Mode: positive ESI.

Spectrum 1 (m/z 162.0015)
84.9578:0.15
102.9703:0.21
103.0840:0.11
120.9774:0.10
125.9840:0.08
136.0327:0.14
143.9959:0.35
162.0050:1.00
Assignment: Reads as inorganic or metal-containing ion. A better scan would help confirm this. RT = 2.0 min

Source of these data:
Mass spectrometer: maXis
This injection: method: C18 reverse phase, ESI positive, maXis; run type: blank
Dataset: Shiseido skin samples
